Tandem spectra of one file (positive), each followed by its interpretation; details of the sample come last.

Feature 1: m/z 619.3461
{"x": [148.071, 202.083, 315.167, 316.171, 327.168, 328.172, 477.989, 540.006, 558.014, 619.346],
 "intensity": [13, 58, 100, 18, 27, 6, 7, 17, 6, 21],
 "ion": ["", "C10H13NNaO2+", "", "", "", "", "", "", "", "C33H48N4NaO6+ (precursor)"]}
-> [M+Na]+ of C33H48N4O6, probably Stercobilinogen, CCC1C(=O)NC(Cc2[nH]c(Cc3[nH]c(CC4NC(=O)C(C)C4CC)c(C)c3CCC(=O)O)c(CCC(=O)O)c2C)C1C. Estimated probability 0.71. Observed at 320 s.
Ranked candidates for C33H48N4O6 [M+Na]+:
- Stercobilinogen, CCC1C(=O)NC(Cc2[nH]c(Cc3[nH]c(CC4NC(=O)C(C)C4CC)c(C)c3CCC(=O)O)c(CCC(=O)O)c2C)C1C (0.71)
- none of these (0.29)

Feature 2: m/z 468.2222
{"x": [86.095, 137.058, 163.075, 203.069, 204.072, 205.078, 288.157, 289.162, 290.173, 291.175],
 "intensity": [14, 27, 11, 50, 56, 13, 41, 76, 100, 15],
 "ion": ["C5H12N+", "C8H9O2+", "C10H11O2+", "C12H11O3+", "", "", "C17H22NO3+", "C14H25O6+", "C17H24NO3+", ""]}
-> Likely formula C23H33NO9 ([M+H]+, ion C23H34NO9+). A better scan would help confirm this. Estimated probability 0.85. Observed at 237 s.
Ranked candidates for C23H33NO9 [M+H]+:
- COc1cc(CCCCC(=O)N2CCCCC2)ccc1OC1OC(C(=O)O)C(O)C(O)C1O (in silico) (0.16)
- none of these (0.84)

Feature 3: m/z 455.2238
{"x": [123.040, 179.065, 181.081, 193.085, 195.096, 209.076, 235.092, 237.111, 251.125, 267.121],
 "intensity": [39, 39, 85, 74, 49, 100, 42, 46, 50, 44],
 "ion": ["C5H8NaO2+", "C8H12NaO3+", "C8H14NaO3+", "C11H13O3+", "C9H16NaO3+", "C9H14NaO4+", "C11H16NaO4+", "C13H17O4+", "C14H19O4+", "C14H19O5+"]}
-> Best ion formula, uncertain: C21H36NaO9+. This spectrum alone may not be enough to confirm it. Estimated probability 0.67. Observed at 668 s.

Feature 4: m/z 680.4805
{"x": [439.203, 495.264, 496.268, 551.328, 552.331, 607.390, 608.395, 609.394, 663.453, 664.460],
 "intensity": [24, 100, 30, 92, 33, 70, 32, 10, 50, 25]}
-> [M+NH4]+ of C42H63O4P, probably Tris(2,4-di-tert-butylphenyl)phosphate, CC(C)(C)c1ccc(OP(=O)(Oc2ccc(C(C)(C)C)cc2C(C)(C)C)Oc2ccc(C(C)(C)C)cc2C(C)(C)C)c(C(C)(C)C)c1. Observed at 657 s.

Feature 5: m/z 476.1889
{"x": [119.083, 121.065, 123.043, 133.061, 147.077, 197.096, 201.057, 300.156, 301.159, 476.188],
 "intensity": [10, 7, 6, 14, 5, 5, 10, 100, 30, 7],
 "ion": ["", "C8H9O+", "C7H7O2+", "C7H10NaO+", "C8H12NaO+", "", "", "", "", "C22H31NNaO9+ (precursor)"]}
-> Likely formula C22H31NO9 ([M+Na]+, ion C22H31NNaO9+). Another ion of the same compound would help confirm this. Estimated probability 0.77. Observed at 229 s.

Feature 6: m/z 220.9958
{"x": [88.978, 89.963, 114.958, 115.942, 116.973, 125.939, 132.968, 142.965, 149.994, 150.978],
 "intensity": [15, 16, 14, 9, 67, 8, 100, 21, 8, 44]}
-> Likely inorganic or metal-containing ion. Estimated probability 0.80. Observed at 737 s.

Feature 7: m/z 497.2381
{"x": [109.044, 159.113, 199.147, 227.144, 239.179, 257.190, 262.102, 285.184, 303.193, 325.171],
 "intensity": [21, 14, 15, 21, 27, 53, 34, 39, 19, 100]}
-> The ion is C25H37O10+. A better scan would help confirm this. Observed at 229 s.

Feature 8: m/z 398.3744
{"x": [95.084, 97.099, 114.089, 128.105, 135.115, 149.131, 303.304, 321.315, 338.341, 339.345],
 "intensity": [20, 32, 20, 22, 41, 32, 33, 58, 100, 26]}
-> By mass alone: 149.131 C11H17+, 135.115 C10H15+, 97.099 C7H13+, 95.084 C7H11+. Observed at 548 s.

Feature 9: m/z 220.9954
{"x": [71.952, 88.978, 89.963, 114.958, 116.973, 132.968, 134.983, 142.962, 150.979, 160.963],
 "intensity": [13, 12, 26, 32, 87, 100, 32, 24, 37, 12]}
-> Likely inorganic or metal-containing ion. Estimated probability 0.80. Observed at 743 s.

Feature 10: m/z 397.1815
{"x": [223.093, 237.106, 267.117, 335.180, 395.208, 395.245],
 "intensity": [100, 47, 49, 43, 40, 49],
 "ion": ["C10H16NaO4+", "C11H18NaO4+", "C12H20NaO5+", "C17H28NaO5+ (loss of CH2O3)", "", ""]}
-> Likely formula C18H30O8 ([M+Na]+, ion C18H30NaO8+). A better scan would help confirm this. Estimated probability 0.91. Observed at 651 s.

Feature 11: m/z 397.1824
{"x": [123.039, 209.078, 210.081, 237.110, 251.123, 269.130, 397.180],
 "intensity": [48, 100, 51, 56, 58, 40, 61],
 "ion": ["C5H8NaO2+", "", "", "C13H17O4+", "C12H20NaO4+", "", "C18H30NaO8+ (precursor)"]}
-> Likely formula C18H30O8 ([M+Na]+, ion C18H30NaO8+). A better scan would help confirm this. Estimated probability 0.79. Observed at 726 s.

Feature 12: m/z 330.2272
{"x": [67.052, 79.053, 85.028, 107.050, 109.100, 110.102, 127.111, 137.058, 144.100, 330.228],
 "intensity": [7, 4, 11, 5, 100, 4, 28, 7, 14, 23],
 "ion": ["", "C6H7+", "C4H5O2+", "", "C8H13+", "", "C8H15O+", "C8H9O2+", "C7H14NO2+", "C17H32NO5+ (precursor)"]}
-> Likely formula C17H31NO5 ([M+H]+, ion C17H32NO5+). Estimated probability 0.87. Observed at 225 s.

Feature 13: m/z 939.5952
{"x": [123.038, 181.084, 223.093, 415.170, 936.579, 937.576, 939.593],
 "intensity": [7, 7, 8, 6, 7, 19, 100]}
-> Best ion formula, uncertain: C56H84NaO10+. Another ion of the same compound would help confirm this. Observed at 566 s.

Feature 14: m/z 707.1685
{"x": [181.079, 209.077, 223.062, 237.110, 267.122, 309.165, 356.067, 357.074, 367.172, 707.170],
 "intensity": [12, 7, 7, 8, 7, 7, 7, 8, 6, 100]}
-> Likely siloxane background ion. A better scan would help confirm this. Estimated probability 0.93. Observed at 559 s.

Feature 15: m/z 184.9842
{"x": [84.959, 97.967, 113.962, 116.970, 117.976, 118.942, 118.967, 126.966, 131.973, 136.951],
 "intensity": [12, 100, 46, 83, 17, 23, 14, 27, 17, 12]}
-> Likely inorganic or metal-containing ion. Estimated probability 0.80. Observed at 734 s.

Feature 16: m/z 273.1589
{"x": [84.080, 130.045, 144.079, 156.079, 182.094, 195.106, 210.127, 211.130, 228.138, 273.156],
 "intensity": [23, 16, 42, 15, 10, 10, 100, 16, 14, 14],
 "ion": ["C5H10N+", "", "C10H10N+", "C11H10N+", "C13H12N+ (loss of C3H9NO2)", "", "C15H16N+ (loss of CH5NO2)", "", "C15H18NO+ (loss of CH3NO)", "C16H21N2O2+ (precursor)"]}
-> Best ion formula, uncertain: C16H21N2O2+. This spectrum alone may not be enough to confirm it. Estimated probability 0.55. Observed at 233 s.
Ranked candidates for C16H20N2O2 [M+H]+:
- CC(C)CC1NC(C(=O)O)Cc2c1[nH]c1ccccc21 (0.13)
- CCCCC1NC(C(=O)O)Cc2c1[nH]c1ccccc21 (0.03)
- none of these (0.84)

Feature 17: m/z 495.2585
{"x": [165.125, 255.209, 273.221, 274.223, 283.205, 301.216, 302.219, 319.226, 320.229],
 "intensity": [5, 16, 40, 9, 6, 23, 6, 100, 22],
 "ion": ["C11H17O+", "C19H27+", "C19H29O+", "", "C20H27O+", "C20H29O2+", "", "C20H31O3+", ""]}
-> Best ion formula, uncertain: C26H39O9+. Estimated probability 0.62. Observed at 297 s.
Ranked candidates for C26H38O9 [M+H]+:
- CC12CCC3C(CCC4C(C)(C(=O)OC5OC(C(=O)O)C(O)C(O)C5O)CCCC34C)(CC1=O)C2 (in silico) (0.11)
- none of these (0.89)

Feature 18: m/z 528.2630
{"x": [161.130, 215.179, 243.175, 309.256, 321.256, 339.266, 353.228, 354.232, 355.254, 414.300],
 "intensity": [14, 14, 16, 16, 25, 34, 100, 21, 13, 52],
 "ion": ["C12H17+", "C13H27S+", "C14H27OS+", "C23H33+", "", "", "", "", "", ""]}
-> Likely formula C26H41NO8S ([M+H]+, ion C26H42NO8S+). A better scan would help confirm this. Estimated probability 0.77. Observed at 263 s.

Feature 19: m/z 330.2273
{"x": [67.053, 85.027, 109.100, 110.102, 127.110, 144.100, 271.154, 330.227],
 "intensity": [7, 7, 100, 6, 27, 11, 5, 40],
 "ion": ["C5H7+", "C4H5O2+", "C8H13+", "", "C8H15O+", "C7H14NO2+", "", "C17H32NO5+ (precursor)"]}
-> Likely formula C17H31NO5 ([M+H]+, ion C17H32NO5+). Estimated probability 0.88. Observed at 229 s.

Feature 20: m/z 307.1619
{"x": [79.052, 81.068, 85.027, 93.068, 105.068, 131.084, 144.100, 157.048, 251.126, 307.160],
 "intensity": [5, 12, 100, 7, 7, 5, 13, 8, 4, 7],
 "ion": ["", "C6H9+", "C4H5O2+", "", "C8H9+", "C10H11+", "C7H14NO2+", "C7H9O4+", "C14H19O4+ (loss of H5N2Na)", "C14H24N2NaO4+ (precursor)"]}
-> Best ion formula, uncertain: C14H24N2NaO4+. Another ion of the same compound would help confirm this. Estimated probability 0.86. Observed at 235 s.

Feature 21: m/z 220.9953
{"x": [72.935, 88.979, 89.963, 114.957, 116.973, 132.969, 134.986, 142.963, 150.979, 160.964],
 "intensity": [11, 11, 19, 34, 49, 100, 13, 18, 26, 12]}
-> Likely inorganic or metal-containing ion. Estimated probability 0.80. Observed at 738 s.

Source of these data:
Species: Homo sapiens
Acquired on: maXis
Treatment: shipping simulation
Material: urine
Project: Urine Storage Study 5.16.22
Keywords: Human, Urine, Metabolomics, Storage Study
